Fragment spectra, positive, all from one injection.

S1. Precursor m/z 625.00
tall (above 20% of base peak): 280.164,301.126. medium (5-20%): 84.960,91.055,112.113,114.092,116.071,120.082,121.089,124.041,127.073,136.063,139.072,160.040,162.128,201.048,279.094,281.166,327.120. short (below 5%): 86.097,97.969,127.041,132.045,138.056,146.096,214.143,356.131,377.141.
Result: Reads as inorganic or metal-containing ion. This scan alone may not settle the call. Estimated probability 0.78. RT = 2.5 min

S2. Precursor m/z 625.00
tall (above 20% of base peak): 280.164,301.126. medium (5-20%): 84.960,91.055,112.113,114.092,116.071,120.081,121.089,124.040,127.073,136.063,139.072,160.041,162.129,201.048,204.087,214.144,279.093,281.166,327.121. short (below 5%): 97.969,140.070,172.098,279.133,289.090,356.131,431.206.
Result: Reads as inorganic or metal-containing ion. This scan alone may not settle the call. Estimated probability 0.78. RT = 2.5 min

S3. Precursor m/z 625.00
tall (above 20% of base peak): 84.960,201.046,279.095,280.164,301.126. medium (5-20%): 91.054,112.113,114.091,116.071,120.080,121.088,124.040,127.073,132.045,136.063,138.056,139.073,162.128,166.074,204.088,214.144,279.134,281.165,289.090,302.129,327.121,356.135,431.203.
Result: Reads as inorganic or metal-containing ion. This scan alone may not settle the call. Estimated probability 0.78. RT = 2.5 min

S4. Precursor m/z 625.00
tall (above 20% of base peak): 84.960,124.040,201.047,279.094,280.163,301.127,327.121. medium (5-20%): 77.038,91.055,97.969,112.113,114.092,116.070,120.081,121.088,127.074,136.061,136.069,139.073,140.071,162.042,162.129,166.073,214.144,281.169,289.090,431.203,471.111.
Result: Reads as inorganic or metal-containing ion. This scan alone may not settle the call. Estimated probability 0.78. RT = 2.5 min

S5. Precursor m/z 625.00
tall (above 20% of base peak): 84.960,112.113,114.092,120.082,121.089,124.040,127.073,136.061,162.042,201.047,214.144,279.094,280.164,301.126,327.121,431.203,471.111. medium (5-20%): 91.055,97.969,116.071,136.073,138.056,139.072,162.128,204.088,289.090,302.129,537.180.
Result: Reads as inorganic or metal-containing ion. This scan alone may not settle the call. Estimated probability 0.78. RT = 2.5 min

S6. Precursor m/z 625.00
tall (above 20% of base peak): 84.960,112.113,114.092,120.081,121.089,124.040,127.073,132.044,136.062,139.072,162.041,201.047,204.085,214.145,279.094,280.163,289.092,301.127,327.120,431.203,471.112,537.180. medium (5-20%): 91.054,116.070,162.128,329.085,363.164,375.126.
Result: Reads as inorganic or metal-containing ion. This scan alone may not settle the call. Estimated probability 0.78. RT = 2.5 min

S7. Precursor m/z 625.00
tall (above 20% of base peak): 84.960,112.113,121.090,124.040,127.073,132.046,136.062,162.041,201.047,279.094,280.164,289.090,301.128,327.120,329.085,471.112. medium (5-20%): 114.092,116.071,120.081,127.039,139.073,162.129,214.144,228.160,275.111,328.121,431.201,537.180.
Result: Reads as inorganic or metal-containing ion. This scan alone may not settle the call. Estimated probability 0.78. RT = 2.5 min

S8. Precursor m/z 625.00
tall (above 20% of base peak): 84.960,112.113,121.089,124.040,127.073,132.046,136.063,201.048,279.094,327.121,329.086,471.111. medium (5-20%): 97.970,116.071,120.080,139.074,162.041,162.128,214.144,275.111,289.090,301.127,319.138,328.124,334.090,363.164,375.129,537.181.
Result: Reads as inorganic or metal-containing ion. This scan alone may not settle the call. Estimated probability 0.78. RT = 2.5 min

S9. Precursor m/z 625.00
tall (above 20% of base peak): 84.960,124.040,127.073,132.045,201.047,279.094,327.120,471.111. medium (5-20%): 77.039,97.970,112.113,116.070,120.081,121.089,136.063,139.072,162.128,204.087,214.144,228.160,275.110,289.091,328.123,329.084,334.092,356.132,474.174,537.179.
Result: Reads as inorganic or metal-containing ion. This scan alone may not settle the call. Estimated probability 0.78. RT = 2.5 min

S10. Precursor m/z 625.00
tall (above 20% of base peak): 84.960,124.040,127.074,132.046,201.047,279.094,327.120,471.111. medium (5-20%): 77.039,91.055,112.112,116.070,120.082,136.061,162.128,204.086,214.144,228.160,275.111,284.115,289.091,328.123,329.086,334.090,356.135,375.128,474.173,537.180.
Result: Reads as inorganic or metal-containing ion. This scan alone may not settle the call. Estimated probability 0.78. RT = 2.5 min

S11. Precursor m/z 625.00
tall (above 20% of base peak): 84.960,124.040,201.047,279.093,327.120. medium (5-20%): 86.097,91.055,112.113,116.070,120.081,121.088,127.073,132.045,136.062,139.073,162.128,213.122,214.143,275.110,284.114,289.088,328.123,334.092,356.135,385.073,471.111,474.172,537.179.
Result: Reads as inorganic or metal-containing ion. This scan alone may not settle the call. Estimated probability 0.78. RT = 2.6 min

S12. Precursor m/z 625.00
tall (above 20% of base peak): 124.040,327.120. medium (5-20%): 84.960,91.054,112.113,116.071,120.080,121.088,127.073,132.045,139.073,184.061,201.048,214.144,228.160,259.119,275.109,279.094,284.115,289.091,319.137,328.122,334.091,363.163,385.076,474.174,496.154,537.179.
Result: Reads as inorganic or metal-containing ion. This scan alone may not settle the call. Estimated probability 0.78. RT = 2.6 min

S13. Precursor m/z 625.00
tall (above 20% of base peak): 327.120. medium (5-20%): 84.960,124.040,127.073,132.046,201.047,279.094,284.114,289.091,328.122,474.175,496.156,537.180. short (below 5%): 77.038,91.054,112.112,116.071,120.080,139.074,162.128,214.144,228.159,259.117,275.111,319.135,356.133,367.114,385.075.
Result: Reads as inorganic or metal-containing ion. This scan alone may not settle the call. Estimated probability 0.78. RT = 2.6 min

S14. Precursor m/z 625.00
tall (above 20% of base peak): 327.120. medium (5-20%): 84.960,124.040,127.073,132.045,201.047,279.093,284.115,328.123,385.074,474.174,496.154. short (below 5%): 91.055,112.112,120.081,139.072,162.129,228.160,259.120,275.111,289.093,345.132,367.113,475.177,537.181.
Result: Reads as inorganic or metal-containing ion. This scan alone may not settle the call. Estimated probability 0.78. RT = 2.6 min

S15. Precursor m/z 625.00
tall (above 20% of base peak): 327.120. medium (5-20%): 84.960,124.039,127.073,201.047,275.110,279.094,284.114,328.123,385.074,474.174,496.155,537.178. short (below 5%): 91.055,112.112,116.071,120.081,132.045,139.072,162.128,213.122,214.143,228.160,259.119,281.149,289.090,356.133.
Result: Reads as inorganic or metal-containing ion. This scan alone may not settle the call. Estimated probability 0.78. RT = 2.6 min

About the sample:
Source given for the study: cover crops
Setting: hydroponic
Material: root exudate
Method: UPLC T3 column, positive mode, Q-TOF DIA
Dataset: CoverCrop RootExudates LCMS/MS DIA
